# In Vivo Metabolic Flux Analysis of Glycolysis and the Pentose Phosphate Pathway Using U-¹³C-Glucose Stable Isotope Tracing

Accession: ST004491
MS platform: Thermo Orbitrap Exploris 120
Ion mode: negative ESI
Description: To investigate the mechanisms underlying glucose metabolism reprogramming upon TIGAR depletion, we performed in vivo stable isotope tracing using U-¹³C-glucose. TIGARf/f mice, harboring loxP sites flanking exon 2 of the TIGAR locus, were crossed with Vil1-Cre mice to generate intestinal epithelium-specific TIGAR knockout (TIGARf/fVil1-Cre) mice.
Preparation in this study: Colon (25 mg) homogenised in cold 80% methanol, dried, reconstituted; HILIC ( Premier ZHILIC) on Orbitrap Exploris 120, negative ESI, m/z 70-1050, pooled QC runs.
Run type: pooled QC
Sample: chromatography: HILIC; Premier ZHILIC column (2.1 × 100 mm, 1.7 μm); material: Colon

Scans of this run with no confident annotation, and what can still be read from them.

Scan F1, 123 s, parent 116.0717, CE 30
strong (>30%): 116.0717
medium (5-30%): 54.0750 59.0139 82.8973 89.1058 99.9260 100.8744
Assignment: Ion C5H10NO2-, likely [M-H]- of C5H11NO2; structure open.

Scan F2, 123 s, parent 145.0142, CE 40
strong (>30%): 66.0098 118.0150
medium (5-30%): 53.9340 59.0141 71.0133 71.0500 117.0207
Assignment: Ion formula C5H5O5-; adduct and structure open. The spectrum may be mixed.

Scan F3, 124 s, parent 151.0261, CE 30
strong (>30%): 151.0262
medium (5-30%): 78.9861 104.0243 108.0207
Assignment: Ion formula C5H3N4O2-; adduct and structure open.

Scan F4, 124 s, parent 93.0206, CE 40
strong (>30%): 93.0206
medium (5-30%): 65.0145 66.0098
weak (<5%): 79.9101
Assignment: Ion C3HN4-, likely [M-H]- of C3H2N4; structure open.

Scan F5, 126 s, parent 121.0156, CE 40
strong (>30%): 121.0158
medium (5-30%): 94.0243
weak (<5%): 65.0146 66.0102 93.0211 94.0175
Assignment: Tentative composition C4HN4O-. (p = 0.73).
Peak formulas, by exact mass: 65.0146 C3HN2- (CN2O lost) | 121.0158 precursor

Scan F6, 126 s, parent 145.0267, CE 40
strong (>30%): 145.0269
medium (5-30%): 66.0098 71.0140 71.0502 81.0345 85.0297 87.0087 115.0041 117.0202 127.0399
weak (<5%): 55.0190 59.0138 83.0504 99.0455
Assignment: Tentative composition C5HN6-. This scan alone may not settle the call.

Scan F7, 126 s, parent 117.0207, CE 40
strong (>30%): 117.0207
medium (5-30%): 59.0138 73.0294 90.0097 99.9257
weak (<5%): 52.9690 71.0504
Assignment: Reads as inorganic or metal-containing ion. This scan alone may not settle the call. (p = 0.78) The spectrum may be mixed.

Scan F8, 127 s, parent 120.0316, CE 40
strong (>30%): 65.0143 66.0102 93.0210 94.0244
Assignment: Ion C4H2N5-, likely [M-H]- of C4H3N5; structure open. (p = 0.99).
Structure candidates for C4H3N5 [M-H]-, most likely first: 2H-triazolo[4,5-d]pyrimidine, c1ncc2n[nH]nc2n1 (7%) | 7H-imidazo[4,5-e][1,2,4]triazine, c1nnc2[nH]cnc2n1 (6%) | 5H-imidazo[4,5-d]triazine, c1nc2nnncc2[nH]1 (4%) | not listed (83%)
Peak formulas, by exact mass: 65.0143 C3HN2- (CHN3 lost)
